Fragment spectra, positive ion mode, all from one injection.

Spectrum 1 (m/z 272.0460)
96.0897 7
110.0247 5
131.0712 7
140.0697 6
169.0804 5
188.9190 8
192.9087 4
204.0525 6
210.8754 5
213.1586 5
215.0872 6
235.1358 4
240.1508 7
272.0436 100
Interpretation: The ion is C11H11N3NaO2S+. This ion alone may not settle the call. Observed at 2.0 min.

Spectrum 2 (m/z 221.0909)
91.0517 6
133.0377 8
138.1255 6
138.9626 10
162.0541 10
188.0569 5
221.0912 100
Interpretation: Tentative composition C11H13N2O3+. A better scan would help confirm this. Observed at 2.1 min.

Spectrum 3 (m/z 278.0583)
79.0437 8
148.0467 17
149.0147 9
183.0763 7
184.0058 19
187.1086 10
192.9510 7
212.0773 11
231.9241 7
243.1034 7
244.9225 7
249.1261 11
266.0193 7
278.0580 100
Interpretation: Losses from the precursor: C5H7NO3 to 149.0147. Observed at 2.2 min.

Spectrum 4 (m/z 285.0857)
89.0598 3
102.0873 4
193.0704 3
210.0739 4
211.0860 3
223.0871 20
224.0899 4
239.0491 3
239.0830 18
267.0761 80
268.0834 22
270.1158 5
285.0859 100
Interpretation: Tentative composition C15H13N2O4+. A better scan would help confirm this. Observed at 2.4 min.

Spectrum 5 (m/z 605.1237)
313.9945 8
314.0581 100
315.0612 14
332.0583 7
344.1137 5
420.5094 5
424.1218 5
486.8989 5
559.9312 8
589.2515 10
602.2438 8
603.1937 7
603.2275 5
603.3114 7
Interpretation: Likely CC(=O)Nc1ccc(S(=O)(=O)Nc2ccccn2)cc1 (C13H13N3O3S, [2M+Na]+). Likely class: Benzene and substituted derivatives. This ion alone may not settle the call. Observed at 2.5 min.

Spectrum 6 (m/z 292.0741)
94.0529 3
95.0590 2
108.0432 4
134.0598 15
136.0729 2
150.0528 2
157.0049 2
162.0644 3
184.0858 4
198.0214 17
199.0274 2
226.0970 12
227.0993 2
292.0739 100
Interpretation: Fragment formulas: 226.0970 C13H12N3O+, 198.0214 C8H8NO3S+, 134.0598 C8H8NO+. Likely CC(=O)Nc1ccc(S(=O)(=O)Nc2ccccn2)cc1 (C13H13N3O3S, [M+H]+). Observed at 2.5 min.
Ranked candidates for C13H13N3O3S [M+H]+: CC(=O)Nc1ccc(S(=O)(=O)Nc2ccccn2)cc1 0.82; something else 0.18

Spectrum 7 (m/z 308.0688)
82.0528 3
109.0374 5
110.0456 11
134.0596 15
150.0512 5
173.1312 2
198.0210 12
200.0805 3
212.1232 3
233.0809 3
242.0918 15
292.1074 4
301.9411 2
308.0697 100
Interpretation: Fragments: 242.0918 C13H12N3O2+, 198.0210 C8H8NO3S+, 150.0512 C3H8N3O4+, 134.0596 C8H8NO+. C13H14N3O4S+; most likely C13H13N3O4S as [M+H]+. No structure assigned. Observed at 2.6 min.

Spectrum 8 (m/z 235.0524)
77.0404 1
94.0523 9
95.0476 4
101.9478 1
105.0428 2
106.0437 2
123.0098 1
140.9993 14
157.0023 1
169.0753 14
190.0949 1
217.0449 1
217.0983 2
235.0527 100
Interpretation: Tentative composition C11H11N2O2S+. This spectrum alone may not be enough to confirm it. Observed at 2.9 min.
Ranked candidates for C11H10N2O2S [M+H]+: N-pyridin-2-ylbenzenesulfonamide, O=S(=O)(Nc1ccccn1)c1ccccc1 0.53; 1-(benzenesulfonyl)-3-methylidenepyrrol-2-imine, C=C1C=CN(S(=O)(=O)c2ccccc2)C1=N 0.03; something else 0.44

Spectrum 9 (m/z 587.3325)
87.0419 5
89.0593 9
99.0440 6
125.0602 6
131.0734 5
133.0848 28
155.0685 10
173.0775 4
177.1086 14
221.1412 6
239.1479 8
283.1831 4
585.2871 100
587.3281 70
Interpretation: Small ions: 99.0440 C5H7O2+, 89.0593 C4H9O2+. Observed at 2.9 min.

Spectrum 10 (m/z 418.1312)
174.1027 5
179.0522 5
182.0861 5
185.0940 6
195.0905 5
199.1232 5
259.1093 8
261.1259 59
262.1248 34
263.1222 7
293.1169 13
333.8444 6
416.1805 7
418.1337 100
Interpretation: Tentative composition C22H20N5O2S+. A better scan would help confirm this. Observed at 2.9 min.
Ranked candidates for C22H19N5O2S [M+H]+: Cc1nc(Nc2ccc(S(=O)(=O)Nc3ccccn3)cc2)cc(-c2ccccc2)n1 0.25; O=C(O)C(Cc1cnns1)Nc1ncc(-c2ccccc2)nc1Cc1ccccc1 0.04; something else 0.71

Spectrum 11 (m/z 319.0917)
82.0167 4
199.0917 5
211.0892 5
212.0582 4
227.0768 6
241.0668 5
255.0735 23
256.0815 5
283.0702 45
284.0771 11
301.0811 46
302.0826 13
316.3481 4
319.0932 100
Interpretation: Losses from the precursor: H2O to 301.0811, 2 H2O to 283.0702. Ranked ion formulas (unconfirmed): C15H15N2O6+ (64% of fragment height). If right, neutral C15H14N2O6, [M+H]+. Assuming C15H15N2O6+: fragments: 301.0811 C15H13N2O5+, 283.0702 C15H11N2O4+. Observed at 3.0 min.

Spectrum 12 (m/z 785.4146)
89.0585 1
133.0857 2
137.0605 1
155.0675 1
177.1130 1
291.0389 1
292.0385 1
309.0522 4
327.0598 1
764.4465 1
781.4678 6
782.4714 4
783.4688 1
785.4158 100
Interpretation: Small ions: 133.0857 C6H13O3+, 89.0585 C4H9O2+. Observed at 3.1 min.

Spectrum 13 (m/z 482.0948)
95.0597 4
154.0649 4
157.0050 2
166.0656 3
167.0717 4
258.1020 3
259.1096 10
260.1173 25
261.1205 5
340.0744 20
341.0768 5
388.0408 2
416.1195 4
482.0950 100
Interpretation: Assigned ions: 388.0408 C17H14N3O4S2+, 340.0744 C17H14N3O3S+, 154.0649 C11H8N+, 95.0597 C5H7N2+. Likely O=S(=O)(Nc1ccccn1)c1ccc(Nc2ccc(S(=O)(=O)Nc3ccccn3)cc2)cc1 (C22H19N5O4S2, [M+H]+). Observed at 3.2 min.
Ranked candidates for C22H19N5O4S2 [M+H]+: O=S(=O)(Nc1ccccn1)c1ccc(Nc2ccc(S(=O)(=O)Nc3ccccn3)cc2)cc1 0.73; something else 0.27

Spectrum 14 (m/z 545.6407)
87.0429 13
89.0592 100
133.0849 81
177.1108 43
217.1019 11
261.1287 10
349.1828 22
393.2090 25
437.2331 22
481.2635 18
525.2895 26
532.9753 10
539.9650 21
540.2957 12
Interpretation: Small ions: 89.0592 C4H9O2+, 87.0429 C4H7O2+. Observed at 3.6 min.

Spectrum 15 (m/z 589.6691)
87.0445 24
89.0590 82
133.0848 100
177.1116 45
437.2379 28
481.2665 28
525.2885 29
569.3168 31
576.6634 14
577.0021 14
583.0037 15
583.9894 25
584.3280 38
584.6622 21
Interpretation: Small ions: 89.0590 C4H9O2+, 87.0445 C4H7O2+. Observed at 3.7 min.

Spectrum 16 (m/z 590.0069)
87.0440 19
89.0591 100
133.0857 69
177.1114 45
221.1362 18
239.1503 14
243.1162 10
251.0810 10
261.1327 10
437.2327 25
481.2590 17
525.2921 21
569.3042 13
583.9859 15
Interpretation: Small ions: 133.0857 C6H13O3+, 89.0591 C4H9O2+, 87.0440 C4H7O2+. Observed at 3.7 min.

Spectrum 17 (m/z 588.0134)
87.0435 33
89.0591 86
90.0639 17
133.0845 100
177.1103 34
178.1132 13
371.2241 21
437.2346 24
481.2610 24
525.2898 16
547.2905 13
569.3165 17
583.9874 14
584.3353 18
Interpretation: Small ions: 89.0591 C4H9O2+, 87.0435 C4H7O2+. Observed at 3.7 min.

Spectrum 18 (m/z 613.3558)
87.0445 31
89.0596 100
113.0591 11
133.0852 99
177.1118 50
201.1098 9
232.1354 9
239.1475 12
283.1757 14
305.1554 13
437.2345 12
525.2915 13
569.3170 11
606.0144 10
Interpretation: Small ions: 89.0596 C4H9O2+, 87.0445 C4H7O2+. Observed at 3.7 min.

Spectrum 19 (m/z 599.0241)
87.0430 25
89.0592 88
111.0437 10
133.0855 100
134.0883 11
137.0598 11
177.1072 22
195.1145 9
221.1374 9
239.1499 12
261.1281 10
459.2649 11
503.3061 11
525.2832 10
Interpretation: Small ions: 137.0598 C8H9O2+, 133.0855 C6H13O3+, 111.0437 C6H7O2+, 89.0592 C4H9O2+, 87.0430 C4H7O2+. Observed at 3.7 min.

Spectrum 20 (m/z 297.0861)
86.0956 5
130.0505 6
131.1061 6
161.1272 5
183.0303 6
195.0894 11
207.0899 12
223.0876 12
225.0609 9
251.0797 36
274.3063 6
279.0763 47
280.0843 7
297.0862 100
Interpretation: Losses from the precursor: CH2O2 to 251.0797. Fragment formulas: 279.0763 C16H11N2O3+, 251.0797 C15H11N2O2+, 207.0899 C14H11N2+. C16H13N2O4+; most likely C16H12N2O4 as [M+H]+. No structure assigned. Observed at 3.9 min.

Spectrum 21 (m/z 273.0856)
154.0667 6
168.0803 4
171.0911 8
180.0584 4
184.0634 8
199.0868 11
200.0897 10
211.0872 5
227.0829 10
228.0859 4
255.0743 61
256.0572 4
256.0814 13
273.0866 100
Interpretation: Losses from the precursor: H2O to 255.0743. Main product ions: 255.0743 C14H11N2O3+, 199.0868 C12H11N2O+, 171.0911 C11H11N2+, 168.0803 C12H10N+. Tentative composition C14H13N2O4+. Observed at 3.9 min.

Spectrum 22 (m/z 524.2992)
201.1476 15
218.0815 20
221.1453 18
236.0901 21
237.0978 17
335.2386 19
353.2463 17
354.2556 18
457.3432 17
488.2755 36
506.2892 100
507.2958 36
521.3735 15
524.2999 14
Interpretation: Losses from the precursor: H2O to 506.2892, 2 H2O to 488.2755. Main product ions: 506.2892 C31H40NO5+, 488.2755 C31H38NO4+, 353.2463 C24H33O2+, 236.0901 C12H14NO4+. Tentative composition C31H42NO6+. Observed at 4.4 min.

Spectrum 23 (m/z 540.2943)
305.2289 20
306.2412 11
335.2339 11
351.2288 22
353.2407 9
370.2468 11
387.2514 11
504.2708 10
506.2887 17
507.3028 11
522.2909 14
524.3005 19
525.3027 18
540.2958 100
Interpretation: Losses from the precursor: 2 H2O to 504.2708. Observed at 4.4 min.

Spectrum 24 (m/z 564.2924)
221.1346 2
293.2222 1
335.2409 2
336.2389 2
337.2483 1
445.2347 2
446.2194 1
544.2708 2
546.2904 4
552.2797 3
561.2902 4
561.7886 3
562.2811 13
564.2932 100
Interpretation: Tentative composition C31H43NNaO7+. This ion alone may not settle the call. Observed at 4.6 min.

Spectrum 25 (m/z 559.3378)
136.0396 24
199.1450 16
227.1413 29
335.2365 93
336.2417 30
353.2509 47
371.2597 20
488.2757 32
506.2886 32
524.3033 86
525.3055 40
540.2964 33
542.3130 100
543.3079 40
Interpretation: Tentative composition C31H47N2O7+. This ion alone may not settle the call. Observed at 4.6 min.

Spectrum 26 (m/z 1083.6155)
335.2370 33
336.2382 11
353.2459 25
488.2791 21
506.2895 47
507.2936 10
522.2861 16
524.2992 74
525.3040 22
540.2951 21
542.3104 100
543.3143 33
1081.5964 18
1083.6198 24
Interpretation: Tentative composition C62H87N2O14+. This ion alone may not settle the call. Some main peaks are unassigned, so the spectrum may be mixed. Observed at 4.6 min.

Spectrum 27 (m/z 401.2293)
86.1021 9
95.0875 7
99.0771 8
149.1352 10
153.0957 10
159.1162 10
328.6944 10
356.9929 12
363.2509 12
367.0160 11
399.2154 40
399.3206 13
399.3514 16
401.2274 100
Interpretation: Tentative composition C22H34NaO5+. A better scan would help confirm this. Observed at 4.7 min.

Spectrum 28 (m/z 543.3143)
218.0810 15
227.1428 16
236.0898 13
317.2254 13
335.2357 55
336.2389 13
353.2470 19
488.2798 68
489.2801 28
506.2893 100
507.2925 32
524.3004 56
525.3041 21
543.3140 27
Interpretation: Losses from the precursor: 3 H2O to 489.2801. Observed at 4.8 min.

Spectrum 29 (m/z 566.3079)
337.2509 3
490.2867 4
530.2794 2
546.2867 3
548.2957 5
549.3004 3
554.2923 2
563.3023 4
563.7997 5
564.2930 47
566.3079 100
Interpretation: Losses from the precursor: H2O to 548.2957. The ion is C31H45NNaO7+. This ion alone may not settle the call. Observed at 4.8 min.

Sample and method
Sample origin: Homo sapiens
Instrument: maXis
Study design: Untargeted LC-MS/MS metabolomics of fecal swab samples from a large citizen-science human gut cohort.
Material: feces
Clinical group: unhealthy (not otherwise specified)
Extract: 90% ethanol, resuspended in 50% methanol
Study: AmericanGut3K dataset
